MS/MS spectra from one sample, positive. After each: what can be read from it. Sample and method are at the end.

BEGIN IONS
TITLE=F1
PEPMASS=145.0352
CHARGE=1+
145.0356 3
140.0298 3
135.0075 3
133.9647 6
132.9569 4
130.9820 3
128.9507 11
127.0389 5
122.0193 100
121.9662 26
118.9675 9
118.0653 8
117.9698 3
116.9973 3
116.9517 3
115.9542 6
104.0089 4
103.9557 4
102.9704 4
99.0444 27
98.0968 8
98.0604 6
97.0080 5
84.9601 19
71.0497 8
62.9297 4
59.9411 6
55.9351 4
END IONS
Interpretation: Formula: undetermined. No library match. tR 0.3 min.

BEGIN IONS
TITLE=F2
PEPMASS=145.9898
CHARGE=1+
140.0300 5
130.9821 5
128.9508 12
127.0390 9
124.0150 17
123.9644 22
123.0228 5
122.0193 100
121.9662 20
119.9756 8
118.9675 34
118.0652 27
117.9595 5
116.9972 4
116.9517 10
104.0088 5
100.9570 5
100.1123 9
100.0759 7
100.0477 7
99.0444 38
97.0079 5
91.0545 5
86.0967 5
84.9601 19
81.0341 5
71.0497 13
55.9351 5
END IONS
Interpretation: Formula: undetermined. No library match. tR 0.3 min.

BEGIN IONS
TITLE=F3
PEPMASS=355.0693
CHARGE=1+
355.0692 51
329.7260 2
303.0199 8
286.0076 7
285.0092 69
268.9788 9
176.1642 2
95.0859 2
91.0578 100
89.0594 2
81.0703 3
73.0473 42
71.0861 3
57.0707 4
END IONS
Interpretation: Reads as siloxane background ion. Confidence 0.95. tR 0.2 min.

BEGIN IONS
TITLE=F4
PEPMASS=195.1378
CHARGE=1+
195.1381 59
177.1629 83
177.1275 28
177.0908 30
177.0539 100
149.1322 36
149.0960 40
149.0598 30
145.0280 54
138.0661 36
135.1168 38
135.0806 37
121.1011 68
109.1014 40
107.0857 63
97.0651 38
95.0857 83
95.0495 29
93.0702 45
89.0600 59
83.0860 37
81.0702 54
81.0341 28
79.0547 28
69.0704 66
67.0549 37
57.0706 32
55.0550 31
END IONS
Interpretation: Losses from the precursor: H2O to 177.1275, CH2O2 to 149.1322, C2H6O to 149.0960, C2H4O2 to 135.1168. The ion is C12H19O2+. Confidence 1.00. tR 0.2 min.
Chance of each structure for C12H18O2 [M+H]+: C=C(C)C1CC=C(C)C(OC(C)=O)C1 (0.06) | not listed (0.94)

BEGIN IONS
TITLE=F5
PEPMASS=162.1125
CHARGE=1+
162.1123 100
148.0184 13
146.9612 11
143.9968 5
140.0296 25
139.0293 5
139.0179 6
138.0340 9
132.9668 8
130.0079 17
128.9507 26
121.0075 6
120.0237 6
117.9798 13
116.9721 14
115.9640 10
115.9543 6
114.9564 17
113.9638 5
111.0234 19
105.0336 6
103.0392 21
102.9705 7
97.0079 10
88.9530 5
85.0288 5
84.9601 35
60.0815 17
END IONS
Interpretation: Losses from the precursor: C3H9N to 103.0392. Tentative composition C7H16NO3+. Some main peaks are unassigned, so the spectrum may be mixed. tR 0.3 min.

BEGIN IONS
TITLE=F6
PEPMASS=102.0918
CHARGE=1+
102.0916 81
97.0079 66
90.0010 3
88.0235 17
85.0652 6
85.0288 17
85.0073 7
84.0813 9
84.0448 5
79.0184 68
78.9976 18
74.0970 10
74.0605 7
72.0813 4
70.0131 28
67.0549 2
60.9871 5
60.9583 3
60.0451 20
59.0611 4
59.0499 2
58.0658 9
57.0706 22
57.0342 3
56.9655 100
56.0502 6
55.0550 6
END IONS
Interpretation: Losses from the precursor: C3H6 to 60.0451, CH3NO to 57.0706. The ion is C5H12NO+. Some main peaks are unassigned, so the spectrum may be mixed. tR 0.3 min.

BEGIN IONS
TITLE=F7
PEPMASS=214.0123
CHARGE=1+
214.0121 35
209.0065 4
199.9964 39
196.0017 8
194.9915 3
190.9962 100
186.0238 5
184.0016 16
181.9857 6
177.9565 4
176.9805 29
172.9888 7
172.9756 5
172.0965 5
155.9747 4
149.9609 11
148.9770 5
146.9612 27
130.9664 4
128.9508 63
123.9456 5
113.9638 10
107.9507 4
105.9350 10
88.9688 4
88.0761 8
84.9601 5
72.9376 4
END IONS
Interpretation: Reads as inorganic or metal-containing ion. Confidence 0.80. tR 0.3 min.

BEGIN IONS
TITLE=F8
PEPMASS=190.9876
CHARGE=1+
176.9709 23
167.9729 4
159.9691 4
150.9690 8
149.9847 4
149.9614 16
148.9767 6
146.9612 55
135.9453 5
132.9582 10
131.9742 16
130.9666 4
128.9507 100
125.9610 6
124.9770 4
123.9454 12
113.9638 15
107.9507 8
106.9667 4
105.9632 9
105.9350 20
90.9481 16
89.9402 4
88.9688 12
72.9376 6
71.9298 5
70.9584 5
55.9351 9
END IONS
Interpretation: Reads as inorganic or metal-containing ion. Confidence 0.80. tR 0.3 min.

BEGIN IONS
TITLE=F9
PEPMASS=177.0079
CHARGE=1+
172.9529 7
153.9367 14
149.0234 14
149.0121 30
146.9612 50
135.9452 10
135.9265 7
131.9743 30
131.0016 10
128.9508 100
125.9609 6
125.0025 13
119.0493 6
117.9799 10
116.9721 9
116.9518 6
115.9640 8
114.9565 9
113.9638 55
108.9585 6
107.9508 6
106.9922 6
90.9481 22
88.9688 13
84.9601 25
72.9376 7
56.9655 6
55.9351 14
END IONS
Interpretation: Reads as inorganic or metal-containing ion. Confidence 0.80. tR 0.3 min.

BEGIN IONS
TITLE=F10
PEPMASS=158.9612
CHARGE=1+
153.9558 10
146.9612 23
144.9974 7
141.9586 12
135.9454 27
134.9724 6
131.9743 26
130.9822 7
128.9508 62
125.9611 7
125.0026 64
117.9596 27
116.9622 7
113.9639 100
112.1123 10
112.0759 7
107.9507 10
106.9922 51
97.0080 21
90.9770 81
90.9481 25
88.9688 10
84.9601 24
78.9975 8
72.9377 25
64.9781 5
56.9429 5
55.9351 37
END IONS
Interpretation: Reads as inorganic or metal-containing ion. Confidence 0.80. tR 0.3 min.

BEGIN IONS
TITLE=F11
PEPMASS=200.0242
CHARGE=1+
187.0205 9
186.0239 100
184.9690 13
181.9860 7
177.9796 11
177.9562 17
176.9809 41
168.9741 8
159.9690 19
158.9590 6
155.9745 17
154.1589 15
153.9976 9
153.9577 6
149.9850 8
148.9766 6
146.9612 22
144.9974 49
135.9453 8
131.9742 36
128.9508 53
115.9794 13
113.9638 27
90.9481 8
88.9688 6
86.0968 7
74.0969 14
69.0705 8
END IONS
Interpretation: Reads as inorganic or metal-containing ion. Confidence 0.80. tR 0.3 min.

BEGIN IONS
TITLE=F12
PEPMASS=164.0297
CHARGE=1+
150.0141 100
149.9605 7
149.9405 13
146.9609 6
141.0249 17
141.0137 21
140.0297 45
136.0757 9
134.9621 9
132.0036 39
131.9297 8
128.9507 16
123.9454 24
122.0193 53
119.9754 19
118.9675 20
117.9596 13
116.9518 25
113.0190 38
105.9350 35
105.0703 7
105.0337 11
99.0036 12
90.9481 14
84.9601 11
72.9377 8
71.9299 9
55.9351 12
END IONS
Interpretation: Losses from the precursor: CH4O to 132.0036, C2H2O to 122.0193. Formula: undetermined. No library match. tR 0.3 min.

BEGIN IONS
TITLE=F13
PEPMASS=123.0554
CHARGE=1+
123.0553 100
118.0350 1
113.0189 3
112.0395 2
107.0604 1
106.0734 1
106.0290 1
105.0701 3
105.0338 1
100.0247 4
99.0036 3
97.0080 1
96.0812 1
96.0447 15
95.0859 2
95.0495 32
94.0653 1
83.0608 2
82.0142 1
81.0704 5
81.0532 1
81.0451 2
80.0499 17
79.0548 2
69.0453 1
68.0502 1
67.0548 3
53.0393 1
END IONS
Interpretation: Losses from the precursor: HCN to 96.0447, HNCO to 80.0499. The ion is C6H7N2O+. tR 0.3 min.

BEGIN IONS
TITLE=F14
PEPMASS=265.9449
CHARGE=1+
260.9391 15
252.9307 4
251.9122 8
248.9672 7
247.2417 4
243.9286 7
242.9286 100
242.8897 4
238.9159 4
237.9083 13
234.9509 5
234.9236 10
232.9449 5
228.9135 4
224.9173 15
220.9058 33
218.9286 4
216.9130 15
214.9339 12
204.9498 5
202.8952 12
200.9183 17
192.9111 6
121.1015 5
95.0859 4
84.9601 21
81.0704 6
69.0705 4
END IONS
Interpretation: Reads as inorganic or metal-containing ion. Confidence 0.80. tR 0.3 min.

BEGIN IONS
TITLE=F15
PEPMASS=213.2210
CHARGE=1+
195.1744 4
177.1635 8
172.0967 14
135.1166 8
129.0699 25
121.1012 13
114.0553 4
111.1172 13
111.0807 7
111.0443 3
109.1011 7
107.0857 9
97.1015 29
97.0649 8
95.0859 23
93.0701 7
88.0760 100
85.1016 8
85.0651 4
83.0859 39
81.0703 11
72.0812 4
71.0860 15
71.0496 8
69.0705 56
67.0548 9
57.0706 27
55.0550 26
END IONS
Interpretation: Likely formula C14H28O ([M+H]+, ion C14H29O+). Confidence 0.89. tR 0.2 min.

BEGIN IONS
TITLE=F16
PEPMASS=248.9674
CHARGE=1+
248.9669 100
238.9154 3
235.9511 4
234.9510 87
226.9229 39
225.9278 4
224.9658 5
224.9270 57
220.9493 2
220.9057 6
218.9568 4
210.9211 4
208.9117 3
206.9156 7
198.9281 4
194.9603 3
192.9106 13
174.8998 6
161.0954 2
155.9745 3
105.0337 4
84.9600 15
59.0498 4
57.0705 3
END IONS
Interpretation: Reads as inorganic or metal-containing ion. Confidence 0.80. tR 0.3 min.

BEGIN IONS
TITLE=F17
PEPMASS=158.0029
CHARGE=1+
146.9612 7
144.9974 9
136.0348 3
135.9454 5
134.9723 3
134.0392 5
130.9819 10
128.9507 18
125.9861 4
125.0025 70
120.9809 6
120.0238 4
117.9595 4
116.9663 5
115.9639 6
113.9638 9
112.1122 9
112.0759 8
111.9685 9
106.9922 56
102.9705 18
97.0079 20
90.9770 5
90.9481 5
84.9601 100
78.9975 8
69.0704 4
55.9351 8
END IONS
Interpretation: Formula: undetermined. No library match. tR 0.3 min.

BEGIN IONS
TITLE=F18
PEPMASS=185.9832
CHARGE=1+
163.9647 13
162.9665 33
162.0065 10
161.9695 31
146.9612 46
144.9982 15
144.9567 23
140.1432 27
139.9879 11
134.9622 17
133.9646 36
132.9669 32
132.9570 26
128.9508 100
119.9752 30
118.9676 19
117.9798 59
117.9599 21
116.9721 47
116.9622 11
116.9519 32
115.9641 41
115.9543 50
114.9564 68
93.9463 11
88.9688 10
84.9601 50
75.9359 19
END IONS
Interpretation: Reads as inorganic or metal-containing ion. Confidence 0.80. tR 0.3 min.

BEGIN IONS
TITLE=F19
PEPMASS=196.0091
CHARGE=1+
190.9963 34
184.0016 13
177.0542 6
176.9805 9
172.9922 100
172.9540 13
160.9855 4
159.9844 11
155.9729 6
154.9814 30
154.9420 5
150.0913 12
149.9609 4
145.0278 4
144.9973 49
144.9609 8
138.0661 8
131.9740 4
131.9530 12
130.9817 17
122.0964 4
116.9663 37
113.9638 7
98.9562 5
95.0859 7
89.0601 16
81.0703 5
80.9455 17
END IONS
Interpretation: Reads as inorganic or metal-containing ion. This scan alone may not settle the call. Confidence 0.75. tR 0.3 min.

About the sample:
Acquired on: Q Exactive
Study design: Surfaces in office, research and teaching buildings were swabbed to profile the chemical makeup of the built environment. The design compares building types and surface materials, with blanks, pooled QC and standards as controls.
Run type: standard
Method: C18 positive ESI Q Exactive Plus
Study: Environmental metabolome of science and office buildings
